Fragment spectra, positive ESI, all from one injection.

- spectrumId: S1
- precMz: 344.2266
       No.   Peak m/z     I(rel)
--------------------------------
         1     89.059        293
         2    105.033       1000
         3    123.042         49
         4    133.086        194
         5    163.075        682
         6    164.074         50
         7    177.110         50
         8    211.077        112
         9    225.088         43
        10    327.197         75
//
Likely heptaethylene glycol, OCCOCCOCCOCCOCCOCCOCCO (C14H30O8, [M+NH4]+). (p = 0.87). RT = 158 s.
Structure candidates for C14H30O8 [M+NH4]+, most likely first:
- heptaethylene glycol, OCCOCCOCCOCCOCCOCCOCCO: 0.87
- not listed: 0.13
Fragment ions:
- m/z 163.075 C10H11O2+
- m/z 133.086 C6H13O3+ (piece *CCOCCOCCO)
- m/z 105.033 C7H5O+
- m/z 89.059 C4H9O2+ (piece *CCOCCO)

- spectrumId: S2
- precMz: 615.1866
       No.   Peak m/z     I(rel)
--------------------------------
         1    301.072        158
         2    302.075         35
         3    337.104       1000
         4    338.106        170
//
Tentative formulas, best first: C34H31O11+ 0.22. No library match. RT = 161 s

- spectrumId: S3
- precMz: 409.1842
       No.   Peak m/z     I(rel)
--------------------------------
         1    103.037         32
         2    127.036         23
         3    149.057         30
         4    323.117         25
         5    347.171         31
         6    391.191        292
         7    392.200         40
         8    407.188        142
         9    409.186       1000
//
Ion formula probably C19H30NaO8+. This scan alone may not settle the call. RT = 163 s

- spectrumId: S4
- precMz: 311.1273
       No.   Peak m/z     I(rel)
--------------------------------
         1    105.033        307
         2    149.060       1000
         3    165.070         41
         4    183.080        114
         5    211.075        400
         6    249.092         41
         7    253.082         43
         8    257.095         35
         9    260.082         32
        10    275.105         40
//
Ion formula probably C19H19O4+. (p = 0.89). RT = 166 s.
Fragment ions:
- m/z 275.105 C19H15O2+
- m/z 249.092 C17H13O2+
- m/z 211.075 C14H11O2+
- m/z 183.080 C13H11O+
- m/z 165.070 C13H9+
- m/z 149.060 C9H9O2+
- m/z 105.033 C7H5O+

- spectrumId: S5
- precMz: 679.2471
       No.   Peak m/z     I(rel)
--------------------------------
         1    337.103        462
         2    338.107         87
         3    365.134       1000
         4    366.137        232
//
Tentative formulas, best first: C29H43O18+ 0.33. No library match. RT = 169 s

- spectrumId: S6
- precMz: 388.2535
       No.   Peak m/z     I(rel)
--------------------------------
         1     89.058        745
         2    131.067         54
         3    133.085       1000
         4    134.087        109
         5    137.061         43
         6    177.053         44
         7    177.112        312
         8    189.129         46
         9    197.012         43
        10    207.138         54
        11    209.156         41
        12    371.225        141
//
Likely Octaethylene glycol, OCCOCCOCCOCCOCCOCCOCCOCCO (C16H34O9, [M+NH4]+). Class: Organooxygen compounds. (p = 0.88). RT = 169 s.
Structure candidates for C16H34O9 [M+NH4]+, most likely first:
- Octaethylene glycol, OCCOCCOCCOCCOCCOCCOCCOCCO: 0.88
- not listed: 0.12
Fragment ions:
- m/z 371.225 C16H35O9+
- m/z 209.156 C13H21O2+
- m/z 207.138 C13H19O2+
- m/z 189.129 C13H17O+
- m/z 177.112 C8H17O4+ (piece *CCOCCOCCOCCO)
- m/z 177.053 C10H9O3+
- m/z 137.061 C8H9O2+
- m/z 133.085 C6H13O3+ (piece *CCOCCOCCO)
- m/z 89.058 C4H9O2+ (piece *CCOCCO)

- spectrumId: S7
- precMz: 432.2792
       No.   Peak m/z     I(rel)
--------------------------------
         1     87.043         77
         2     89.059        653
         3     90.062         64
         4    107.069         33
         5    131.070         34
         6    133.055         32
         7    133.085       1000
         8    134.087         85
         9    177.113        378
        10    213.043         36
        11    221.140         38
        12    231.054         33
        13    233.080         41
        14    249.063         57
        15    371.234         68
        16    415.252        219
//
Likely Nonaethylene glycol, OCCOCCOCCOCCOCCOCCOCCOCCOCCO (C18H38O10, [M+NH4]+). (p = 0.86). RT = 179 s.
Structure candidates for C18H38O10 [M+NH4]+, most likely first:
- Nonaethylene glycol, OCCOCCOCCOCCOCCOCCOCCOCCOCCO: 0.86
- not listed: 0.14
Fragment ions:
- m/z 415.252 C18H39O10+
- m/z 177.113 C8H17O4+ (piece *CCOCCOCCOCCO)
- m/z 133.085 C6H13O3+ (piece *CCOCCOCCO)
- m/z 89.059 C4H9O2+ (piece *CCOCCO)
- m/z 87.043 C4H7O2+

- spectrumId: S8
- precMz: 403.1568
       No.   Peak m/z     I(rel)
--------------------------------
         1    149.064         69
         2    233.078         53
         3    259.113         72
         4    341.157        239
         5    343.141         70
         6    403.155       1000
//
Tentative formulas, best first: C16H28N4O4PS+ 0.09. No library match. RT = 184 s

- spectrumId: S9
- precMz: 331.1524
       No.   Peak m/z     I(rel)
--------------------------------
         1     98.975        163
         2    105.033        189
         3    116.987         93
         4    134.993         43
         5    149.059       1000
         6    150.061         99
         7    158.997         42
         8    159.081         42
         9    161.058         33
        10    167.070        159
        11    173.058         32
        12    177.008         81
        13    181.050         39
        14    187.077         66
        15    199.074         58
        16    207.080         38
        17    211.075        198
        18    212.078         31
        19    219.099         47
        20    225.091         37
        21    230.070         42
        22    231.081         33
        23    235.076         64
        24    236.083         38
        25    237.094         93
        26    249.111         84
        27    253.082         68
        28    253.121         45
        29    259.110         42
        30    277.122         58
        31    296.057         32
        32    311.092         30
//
Ion formula probably C19H23O5+. (p = 0.53). RT = 190 s.
Fragment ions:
- m/z 277.122 C19H17O2+
- m/z 259.110 C19H15O+
- m/z 253.121 C17H17O2+
- m/z 249.111 C14H17O4+
- m/z 237.094 C16H13O2+
- m/z 235.076 C16H11O2+
- m/z 211.075 C14H11O2+
- m/z 199.074 C13H11O2+
- m/z 187.077 C12H11O2+
- m/z 167.070 C9H11O3+
- m/z 159.081 C11H11O+
- m/z 149.059 C9H9O2+
- m/z 105.033 C7H5O+

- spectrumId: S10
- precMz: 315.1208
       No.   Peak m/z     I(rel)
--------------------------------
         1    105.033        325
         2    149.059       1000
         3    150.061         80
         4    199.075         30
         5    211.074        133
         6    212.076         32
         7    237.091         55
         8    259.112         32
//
[M+H]+ of C18H18O5; best candidate, uncertain: Diethylene glycol dibenzoate, O=C(OCCOCCOC(=O)c1ccccc1)c1ccccc1. This scan alone may not settle the call. (p = 0.61). RT = 192 s.
Structure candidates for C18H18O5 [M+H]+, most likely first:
- Diethylene glycol dibenzoate, O=C(OCCOCCOC(=O)c1ccccc1)c1ccccc1: 0.61
- not listed: 0.39
Fragment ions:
- m/z 237.091 C16H13O2+
- m/z 211.074 C14H11O2+
- m/z 149.059 C9H9O2+
- m/z 105.033 C7H5O+

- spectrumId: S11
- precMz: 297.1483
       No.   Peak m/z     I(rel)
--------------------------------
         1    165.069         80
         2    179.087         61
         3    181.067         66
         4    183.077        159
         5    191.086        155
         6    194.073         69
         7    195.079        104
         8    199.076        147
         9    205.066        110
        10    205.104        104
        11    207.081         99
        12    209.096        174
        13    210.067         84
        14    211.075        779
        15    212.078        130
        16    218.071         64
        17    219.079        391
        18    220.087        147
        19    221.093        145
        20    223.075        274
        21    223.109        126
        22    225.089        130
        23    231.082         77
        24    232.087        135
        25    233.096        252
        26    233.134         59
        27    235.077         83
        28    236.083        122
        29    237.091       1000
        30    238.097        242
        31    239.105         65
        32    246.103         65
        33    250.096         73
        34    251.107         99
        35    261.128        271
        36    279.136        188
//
Likely formula C19H20O3 ([M+H]+, ion C19H21O3+). (p = 0.85). RT = 194 s.
Fragment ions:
- m/z 279.136 C19H19O2+
- m/z 261.128 C19H17O+
- m/z 251.107 C17H15O2+
- m/z 239.105 C16H15O2+
- m/z 237.091 C16H13O2+
- m/z 235.077 C16H11O2+
- m/z 233.134 C18H17+
- m/z 233.096 C17H13O+
- m/z 231.082 C17H11O+
- m/z 225.089 C15H13O2+
- m/z 223.075 C15H11O2+
- m/z 219.079 C16H11O+
- m/z 211.075 C14H11O2+
- m/z 209.096 C15H13O+
- m/z 207.081 C15H11O+
- m/z 199.076 C13H11O2+
- m/z 195.079 C14H11O+
- m/z 191.086 C15H11+
- m/z 181.067 C13H9O+
- m/z 179.087 C14H11+
- m/z 165.069 C13H9+

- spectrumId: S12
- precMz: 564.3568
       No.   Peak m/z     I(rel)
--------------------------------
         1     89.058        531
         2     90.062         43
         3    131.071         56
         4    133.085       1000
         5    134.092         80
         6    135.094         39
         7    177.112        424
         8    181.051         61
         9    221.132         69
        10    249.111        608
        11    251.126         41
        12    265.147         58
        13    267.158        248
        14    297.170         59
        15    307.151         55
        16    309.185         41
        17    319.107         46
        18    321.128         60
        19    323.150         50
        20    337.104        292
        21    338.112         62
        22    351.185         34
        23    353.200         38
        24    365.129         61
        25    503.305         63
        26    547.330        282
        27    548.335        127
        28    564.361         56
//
Likely dodecaethylene glycol, OCCOCCOCCOCCOCCOCCOCCOCCOCCOCCOCCOCCO (C24H50O13, [M+NH4]+). (p = 0.83). RT = 199 s.
Structure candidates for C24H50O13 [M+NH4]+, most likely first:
- dodecaethylene glycol, OCCOCCOCCOCCOCCOCCOCCOCCOCCOCCOCCOCCO: 0.83
- not listed: 0.17
Fragment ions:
- m/z 564.361 C24H54NO13+ (precursor)
- m/z 547.330 C24H51O13+
- m/z 503.305 C22H47O12+ (piece *OCCOCCOCCOCCOCCOCCOCCOCCOCCOCCOCCO)
- m/z 365.129 C11H25O13+
- m/z 309.185 C21H25O2+
- m/z 297.170 C16H25O5+
- m/z 267.158 C15H23O4+
- m/z 251.126 C14H19O4+
- m/z 249.111 C14H17O4+
- m/z 221.132 C17H17+
- m/z 181.051 C9H9O4+
- m/z 177.112 C8H17O4+ (piece *CCOCCOCCOCCO)
- m/z 133.085 C6H13O3+ (piece *CCOCCOCCO)
- m/z 131.071 C6H11O3+
- m/z 89.058 C4H9O2+ (piece *CCOCCO)

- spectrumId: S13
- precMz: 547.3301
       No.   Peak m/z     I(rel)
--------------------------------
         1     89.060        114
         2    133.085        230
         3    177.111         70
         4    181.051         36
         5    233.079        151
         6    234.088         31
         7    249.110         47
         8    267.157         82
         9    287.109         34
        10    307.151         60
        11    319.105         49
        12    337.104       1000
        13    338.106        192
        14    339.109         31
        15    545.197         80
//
The ion is C24H51O13+. This scan alone may not settle the call. Some main peaks are unassigned, so the spectrum may be mixed. RT = 199 s

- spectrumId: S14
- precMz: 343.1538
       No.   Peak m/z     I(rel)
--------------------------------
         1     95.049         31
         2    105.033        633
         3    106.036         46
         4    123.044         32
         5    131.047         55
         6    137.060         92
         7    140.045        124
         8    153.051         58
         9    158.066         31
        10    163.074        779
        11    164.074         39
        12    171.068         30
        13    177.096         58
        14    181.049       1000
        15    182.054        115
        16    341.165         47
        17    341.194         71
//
[M+H]+ of C20H22O5; probably Di(propylene glycol) dibenzoate, CC(COCC(C)OC(=O)c1ccccc1)OC(=O)c1ccccc1 or a near isomer. This scan alone may not settle the call. (p = 0.81). RT = 201 s.
Structure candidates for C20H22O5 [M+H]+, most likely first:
- Di(propylene glycol) dibenzoate, CC(COCC(C)OC(=O)c1ccccc1)OC(=O)c1ccccc1: 0.33
- 3-(3-benzoyloxypropoxy)propyl benzoate, O=C(OCCCOCCCOC(=O)c1ccccc1)c1ccccc1: 0.13
- 2-(2-benzoyloxypropoxy)propyl benzoate, CC(COC(=O)c1ccccc1)OCC(C)OC(=O)c1ccccc1: 0.13
- 2-(1-benzoyloxypropan-2-yloxy)propyl benzoate, CC(COC(=O)c1ccccc1)OC(C)COC(=O)c1ccccc1: 0.03
- not listed: 0.38
Fragment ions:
- m/z 181.049 C9H9O4+
- m/z 163.074 C10H11O2+
- m/z 137.060 C8H9O2+
- m/z 105.033 C7H5O+

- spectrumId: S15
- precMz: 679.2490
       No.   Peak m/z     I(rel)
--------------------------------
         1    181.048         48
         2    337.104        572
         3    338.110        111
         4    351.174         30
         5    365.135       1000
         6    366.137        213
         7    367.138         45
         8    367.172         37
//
Ion formula probably C38H40NaO10+. This ion alone may not settle the call. (p = 0.84). RT = 203 s

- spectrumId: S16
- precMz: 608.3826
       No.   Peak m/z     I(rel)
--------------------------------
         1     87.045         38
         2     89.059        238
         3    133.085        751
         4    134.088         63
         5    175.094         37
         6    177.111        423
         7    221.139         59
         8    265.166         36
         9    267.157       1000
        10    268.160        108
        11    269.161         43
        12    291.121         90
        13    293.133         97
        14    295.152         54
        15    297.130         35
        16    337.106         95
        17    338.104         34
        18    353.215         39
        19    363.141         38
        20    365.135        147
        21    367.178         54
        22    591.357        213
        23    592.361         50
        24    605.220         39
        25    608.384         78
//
Likely HO-PEG13-OH, OCCOCCOCCOCCOCCOCCOCCOCCOCCOCCOCCOCCOCCO (C26H54O14, [M+NH4]+). (p = 0.71). RT = 203 s.
Structure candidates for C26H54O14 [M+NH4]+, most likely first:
- HO-PEG13-OH, OCCOCCOCCOCCOCCOCCOCCOCCOCCOCCOCCOCCOCCO: 0.71
- not listed: 0.29
Fragment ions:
- m/z 608.384 C26H58NO14+ (precursor)
- m/z 591.357 C26H55O14+
- m/z 267.157 C15H23O4+
- m/z 221.139 C10H21O5+ (piece *CCOCCOCCOCCOCCO)
- m/z 177.111 C8H17O4+ (piece *CCOCCOCCOCCO)
- m/z 133.085 C6H13O3+ (piece *CCOCCOCCO)
- m/z 89.059 C4H9O2+ (piece *CCOCCO)

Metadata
Organism or sample type: Homo sapiens
Acquired on: maXis
Preparation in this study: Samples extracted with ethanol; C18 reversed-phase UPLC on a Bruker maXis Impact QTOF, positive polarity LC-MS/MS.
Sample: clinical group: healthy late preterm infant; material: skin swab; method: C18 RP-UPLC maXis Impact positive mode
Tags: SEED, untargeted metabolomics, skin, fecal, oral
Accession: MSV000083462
